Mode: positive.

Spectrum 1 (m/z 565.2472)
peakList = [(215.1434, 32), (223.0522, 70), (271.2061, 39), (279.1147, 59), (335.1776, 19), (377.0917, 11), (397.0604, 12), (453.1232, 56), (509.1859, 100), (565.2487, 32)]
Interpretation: Tentative composition C29H43O7P2+. RT = 12.1 min.
Annotated peaks: 565.2487 precursor; 509.1859 C25H35O7P2+; 453.1232 C21H27O7P2+; 397.0604 C17H19O7P2+; 377.0917 C15H23O7P2+; 335.1776 C19H28O3P+; 279.1147 C15H20O3P+; 271.2061 C19H27O+; 223.0522 C11H12O3P+; 215.1434 C15H19O+

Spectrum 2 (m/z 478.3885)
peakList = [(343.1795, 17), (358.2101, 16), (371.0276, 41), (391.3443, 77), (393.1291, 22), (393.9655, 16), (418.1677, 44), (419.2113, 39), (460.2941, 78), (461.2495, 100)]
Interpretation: Tentative composition C29H52NO4+. Some main peaks are unassigned, so the spectrum may be mixed. RT = 12.0 min

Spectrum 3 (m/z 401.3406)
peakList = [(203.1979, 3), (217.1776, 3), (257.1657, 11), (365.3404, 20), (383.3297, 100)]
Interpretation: Likely 7-alpha-hydroxy-4-cholesten-3-one, CC(C)CCCC(C)C1CCC2C3C(O)CC4=CC(=O)CCC4(C)C3CCC12C or a close isomer (C27H44O2, [M+H]+). This scan alone may not settle the call. RT = 11.5 min.
Annotated peaks: 383.3297 C27H43O+
Ranked candidates for C27H44O2 [M+H]+: 0.47 7-alpha-hydroxy-4-cholesten-3-one, CC(C)CCCC(C)C1CCC2C3C(O)CC4=CC(=O)CCC4(C)C3CCC12C; 0.07 CC(C)CCCC(C)C1CC(O)C2C3CC=C4CC(=O)CCC4(C)C3CCC12C; 0.04 CC(C)CCCC(C)C1CCC2C3CCC4=CC(=O)CCC4(C)C3C(O)CC12C; 0.04 CC(C)CCCC(C)C1CCC2C3CC(O)C4=CC(=O)CCC4(C)C3CCC12C; 0.03 alfacalcidol, C=C1C(=CC=C2CCCC3(C)C2CCC3C(C)CCCC(C)C)CC(O)CC1O; 0.35 something else

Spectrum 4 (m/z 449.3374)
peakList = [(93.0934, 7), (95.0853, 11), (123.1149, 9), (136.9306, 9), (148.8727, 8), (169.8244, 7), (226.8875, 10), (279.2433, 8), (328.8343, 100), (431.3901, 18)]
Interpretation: Tentative composition C26H45N2O4+. This scan alone may not settle the call. RT = 11.0 min

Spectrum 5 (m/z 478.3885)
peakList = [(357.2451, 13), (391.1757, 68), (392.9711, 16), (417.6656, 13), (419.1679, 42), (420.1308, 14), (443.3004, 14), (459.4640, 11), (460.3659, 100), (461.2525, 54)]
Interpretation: Tentative composition C29H52NO4+. This scan alone may not settle the call. Some main peaks are unassigned, so the spectrum may be mixed. RT = 11.4 min

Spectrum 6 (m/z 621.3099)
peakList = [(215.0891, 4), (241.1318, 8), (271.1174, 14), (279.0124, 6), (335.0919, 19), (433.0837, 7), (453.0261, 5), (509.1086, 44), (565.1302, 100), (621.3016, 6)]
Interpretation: The ion is C33H51O7P2+. This scan alone may not settle the call. Some main peaks are unassigned, so the spectrum may be mixed. RT = 12.4 min

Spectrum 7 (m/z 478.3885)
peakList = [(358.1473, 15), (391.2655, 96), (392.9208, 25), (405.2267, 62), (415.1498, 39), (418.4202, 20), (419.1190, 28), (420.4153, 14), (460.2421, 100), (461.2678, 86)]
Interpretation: Tentative composition C29H52NO4+. Some main peaks are unassigned, so the spectrum may be mixed. RT = 11.8 min

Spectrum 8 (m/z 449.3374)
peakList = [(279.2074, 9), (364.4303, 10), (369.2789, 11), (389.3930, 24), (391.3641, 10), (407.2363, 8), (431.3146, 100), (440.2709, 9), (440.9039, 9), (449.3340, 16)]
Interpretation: Tentative composition C26H45N2O4+. This scan alone may not settle the call. Some main peaks are unassigned, so the spectrum may be mixed. RT = 11.0 min

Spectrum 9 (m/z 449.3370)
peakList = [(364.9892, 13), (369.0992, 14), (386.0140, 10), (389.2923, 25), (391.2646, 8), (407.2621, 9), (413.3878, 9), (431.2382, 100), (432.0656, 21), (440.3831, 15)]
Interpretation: Tentative composition C26H45N2O4+. This scan alone may not settle the call. Some main peaks are unassigned, so the spectrum may be mixed. RT = 11.2 min

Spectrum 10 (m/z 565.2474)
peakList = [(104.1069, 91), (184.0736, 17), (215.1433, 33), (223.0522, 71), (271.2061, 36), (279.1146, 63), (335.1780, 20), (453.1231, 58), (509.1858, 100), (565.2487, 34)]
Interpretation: Tentative composition C29H43O7P2+. RT = 12.3 min.
Annotated peaks: 565.2487 precursor; 509.1858 C25H35O7P2+; 453.1231 C21H27O7P2+; 335.1780 C19H28O3P+; 279.1146 C15H20O3P+; 271.2061 C19H27O+; 223.0522 C11H12O3P+; 215.1433 C15H19O+; 184.0736 C9H12O4+•

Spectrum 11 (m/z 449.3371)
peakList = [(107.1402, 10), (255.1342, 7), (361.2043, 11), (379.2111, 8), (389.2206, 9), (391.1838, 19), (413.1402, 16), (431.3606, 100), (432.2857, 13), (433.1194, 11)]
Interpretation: Tentative composition C26H45N2O4+. This scan alone may not settle the call. Some main peaks are unassigned, so the spectrum may be mixed. RT = 11.4 min

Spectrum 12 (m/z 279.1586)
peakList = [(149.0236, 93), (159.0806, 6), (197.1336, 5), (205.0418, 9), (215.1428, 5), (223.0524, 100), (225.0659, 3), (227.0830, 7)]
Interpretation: The ion is C16H23O4+. RT = 12.2 min

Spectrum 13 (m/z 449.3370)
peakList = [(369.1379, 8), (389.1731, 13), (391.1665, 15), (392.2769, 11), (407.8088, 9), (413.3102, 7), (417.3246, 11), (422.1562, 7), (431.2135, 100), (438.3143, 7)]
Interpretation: Tentative composition C26H45N2O4+. This scan alone may not settle the call. Some main peaks are unassigned, so the spectrum may be mixed. RT = 11.8 min

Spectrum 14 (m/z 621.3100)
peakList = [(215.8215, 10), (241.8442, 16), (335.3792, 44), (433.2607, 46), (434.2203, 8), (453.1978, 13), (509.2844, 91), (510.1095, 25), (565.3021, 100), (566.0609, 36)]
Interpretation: The ion is C33H51O7P2+. This scan alone may not settle the call. Some main peaks are unassigned, so the spectrum may be mixed. RT = 12.1 min

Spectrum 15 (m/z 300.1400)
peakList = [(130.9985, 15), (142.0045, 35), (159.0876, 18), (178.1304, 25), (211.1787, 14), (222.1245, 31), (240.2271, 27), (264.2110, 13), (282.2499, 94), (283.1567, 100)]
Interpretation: Tentative composition C10H18N7O4+. This scan alone may not settle the call. RT = 11.8 min

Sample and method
Source: Homo sapiens
MS platform: LTQ Velos ETD
Material: blood plasma
Method: LC-MS/MS lipidomics, positive mode
Clinical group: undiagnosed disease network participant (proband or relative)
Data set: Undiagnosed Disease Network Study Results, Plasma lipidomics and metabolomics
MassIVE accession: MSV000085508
